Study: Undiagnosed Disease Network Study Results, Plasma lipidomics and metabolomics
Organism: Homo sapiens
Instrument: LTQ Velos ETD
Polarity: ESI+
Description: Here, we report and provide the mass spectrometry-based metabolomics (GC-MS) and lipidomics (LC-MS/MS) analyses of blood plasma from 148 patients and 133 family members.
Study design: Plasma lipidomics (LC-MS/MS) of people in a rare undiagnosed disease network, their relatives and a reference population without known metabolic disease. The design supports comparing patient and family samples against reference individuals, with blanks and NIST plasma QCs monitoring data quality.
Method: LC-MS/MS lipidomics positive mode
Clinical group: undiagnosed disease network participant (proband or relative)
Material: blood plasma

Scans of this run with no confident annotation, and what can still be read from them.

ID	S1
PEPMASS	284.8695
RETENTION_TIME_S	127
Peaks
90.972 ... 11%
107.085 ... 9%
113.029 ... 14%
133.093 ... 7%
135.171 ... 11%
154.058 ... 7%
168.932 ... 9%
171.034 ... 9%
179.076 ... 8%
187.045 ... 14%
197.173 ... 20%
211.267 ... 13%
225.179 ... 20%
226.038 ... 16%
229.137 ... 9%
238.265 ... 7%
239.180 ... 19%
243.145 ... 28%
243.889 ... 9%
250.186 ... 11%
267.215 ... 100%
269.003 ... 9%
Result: Reads as inorganic or metal-containing ion. This scan alone may not settle the call.

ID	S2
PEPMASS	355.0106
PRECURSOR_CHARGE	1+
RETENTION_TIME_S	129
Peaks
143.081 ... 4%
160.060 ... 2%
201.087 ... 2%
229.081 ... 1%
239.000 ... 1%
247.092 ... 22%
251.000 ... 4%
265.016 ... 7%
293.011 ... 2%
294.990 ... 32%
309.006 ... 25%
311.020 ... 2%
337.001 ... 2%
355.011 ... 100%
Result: Mass differences fit CH2O2 to 309.006, C2H4O2 to 294.990. Low-mass fragments fit 143.081 C6H11N2O2+.

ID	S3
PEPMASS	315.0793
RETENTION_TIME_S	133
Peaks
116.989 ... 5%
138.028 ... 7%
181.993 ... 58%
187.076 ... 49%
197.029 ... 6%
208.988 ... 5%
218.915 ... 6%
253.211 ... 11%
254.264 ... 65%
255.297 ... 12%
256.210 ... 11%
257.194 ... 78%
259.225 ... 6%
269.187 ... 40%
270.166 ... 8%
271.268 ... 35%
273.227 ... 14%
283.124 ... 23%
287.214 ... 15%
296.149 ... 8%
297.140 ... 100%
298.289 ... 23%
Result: Ion formula probably C10H16N2NaO8+. Another ion of the same compound would help confirm this.

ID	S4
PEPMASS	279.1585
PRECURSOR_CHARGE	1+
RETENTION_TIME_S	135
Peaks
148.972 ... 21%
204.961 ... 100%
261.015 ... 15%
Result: Ion formula C16H23O4+; adduct and structure open. This scan alone may not settle the call. Some main peaks are unassigned, so the spectrum may be mixed.

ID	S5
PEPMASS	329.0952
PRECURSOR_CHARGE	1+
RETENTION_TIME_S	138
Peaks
182.042 ... 2% C6H9NNaO4+ (C5H9NO4 lost)
195.006 ... 1%
196.058 ... 2% C7H11NNaO4+ (C4H7NO4 lost)
226.886 ... 1%
255.113 ... 1%
271.090 ... 3% C9H16N2NaO6+ (C2H2O2 lost)
297.123 ... 1%
314.126 ... 1%
329.096 ... 100% precursor
Result: Likely formula C11H18N2O8 ([M+Na]+, ion C11H18N2NaO8+). Another ion of the same compound would help confirm this.

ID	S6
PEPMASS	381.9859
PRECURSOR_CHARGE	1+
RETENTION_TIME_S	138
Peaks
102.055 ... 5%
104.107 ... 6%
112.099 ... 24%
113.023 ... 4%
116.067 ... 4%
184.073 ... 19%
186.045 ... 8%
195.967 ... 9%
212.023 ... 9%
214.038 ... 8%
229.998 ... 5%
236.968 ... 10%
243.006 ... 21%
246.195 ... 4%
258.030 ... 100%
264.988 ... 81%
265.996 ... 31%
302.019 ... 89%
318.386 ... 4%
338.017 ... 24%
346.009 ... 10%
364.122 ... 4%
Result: Mass differences fit HPO3 to 302.019. Low-mass fragments fit 104.107 C5H14NO+, 102.055 C4H8NO2+.

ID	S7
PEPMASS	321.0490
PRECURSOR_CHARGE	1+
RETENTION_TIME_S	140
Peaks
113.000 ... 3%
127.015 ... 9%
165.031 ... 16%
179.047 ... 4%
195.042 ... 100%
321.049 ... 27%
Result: Candidate ion formulas, none certain: C8H19O9P2+ (100% of fragment height); C14H15ClNaO5+ (100% of fragment height). The first would be C8H18O9P2 as [M+H]+. If C8H19O9P2+: peaks explained: 195.042 C6H12O5P+, 165.031 C5H10O4P+, 127.015 C2H8O4P+.

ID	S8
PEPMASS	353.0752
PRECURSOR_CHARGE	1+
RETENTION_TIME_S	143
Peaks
101.059 ... 4%
127.015 ... 100% C2H8O4P+
179.047 ... 16% C6H12O4P+ (C3H11O6P lost)
197.057 ... 18% C6H14O5P+ (C3H9O5P lost)
227.068 ... 83% C7H16O6P+ (C2H7O4P lost)
Result: Likely formula C9H22O10P2 ([M+H]+, ion C9H23O10P2+).
Possible structures for C9H22O10P2 [M+H]+ (probability): COP(=O)(OC)OCC(CO)(CO)COP(=O)(OC)OC (in silico): 18%; none of these: 82%

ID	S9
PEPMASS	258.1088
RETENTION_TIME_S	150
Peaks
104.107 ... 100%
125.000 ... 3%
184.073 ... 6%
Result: Candidate ion formulas, none certain: C8H21NO6P+ (78% of fragment height). Low-mass fragments fit 104.107 C5H14NO+. Possible markers: 104.107 (choline).

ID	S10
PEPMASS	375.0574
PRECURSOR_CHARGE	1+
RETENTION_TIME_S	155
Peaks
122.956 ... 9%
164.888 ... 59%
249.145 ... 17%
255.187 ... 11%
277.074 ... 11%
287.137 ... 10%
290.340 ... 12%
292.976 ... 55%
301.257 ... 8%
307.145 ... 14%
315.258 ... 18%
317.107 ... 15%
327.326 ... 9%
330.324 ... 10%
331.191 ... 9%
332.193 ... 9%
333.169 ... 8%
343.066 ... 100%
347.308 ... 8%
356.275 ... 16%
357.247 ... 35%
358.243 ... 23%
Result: Ion formula probably C9H22NaO10P2+. Another ion of the same compound would help confirm this.

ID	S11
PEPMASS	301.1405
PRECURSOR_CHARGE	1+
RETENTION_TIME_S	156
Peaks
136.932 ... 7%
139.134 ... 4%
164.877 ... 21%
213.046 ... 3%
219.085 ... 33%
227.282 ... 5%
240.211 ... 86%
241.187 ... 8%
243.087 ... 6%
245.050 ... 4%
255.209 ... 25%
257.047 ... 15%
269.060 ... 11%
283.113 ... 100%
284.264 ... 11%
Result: Ion formula probably C16H22NaO4+. This scan alone may not settle the call. Some main peaks are unassigned, so the spectrum may be mixed.

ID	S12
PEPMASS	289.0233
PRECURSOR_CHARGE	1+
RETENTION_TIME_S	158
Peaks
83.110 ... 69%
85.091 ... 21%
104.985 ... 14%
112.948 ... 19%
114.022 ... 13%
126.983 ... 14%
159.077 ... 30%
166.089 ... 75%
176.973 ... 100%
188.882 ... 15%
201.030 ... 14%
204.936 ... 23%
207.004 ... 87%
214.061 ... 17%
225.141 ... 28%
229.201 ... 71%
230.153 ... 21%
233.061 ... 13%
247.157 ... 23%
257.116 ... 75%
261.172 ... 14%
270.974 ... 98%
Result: Ion formula C7H15O8P2+; adduct and structure open. This scan alone may not settle the call. Some main peaks are unassigned, so the spectrum may be mixed.

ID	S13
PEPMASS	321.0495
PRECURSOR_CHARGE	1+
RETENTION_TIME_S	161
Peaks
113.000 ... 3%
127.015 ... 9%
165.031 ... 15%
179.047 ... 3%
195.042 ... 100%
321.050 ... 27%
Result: Candidate ion formulas, none certain: C8H19O9P2+ (100% of fragment height). The first would be C8H18O9P2 as [M+H]+. If C8H19O9P2+: peaks explained: 195.042 C6H12O5P+, 165.031 C5H10O4P+, 127.015 C2H8O4P+.

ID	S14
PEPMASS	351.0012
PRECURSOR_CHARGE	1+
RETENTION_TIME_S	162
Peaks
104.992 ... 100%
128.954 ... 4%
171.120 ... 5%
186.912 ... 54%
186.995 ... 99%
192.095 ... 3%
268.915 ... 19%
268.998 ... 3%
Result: Reads as salt cluster ion (C8H12O8Na5+).

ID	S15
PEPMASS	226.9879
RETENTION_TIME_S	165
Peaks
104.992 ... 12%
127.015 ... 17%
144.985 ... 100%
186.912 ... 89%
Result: Reads as salt cluster ion (C4H7O5Na4+). This scan alone may not settle the call.
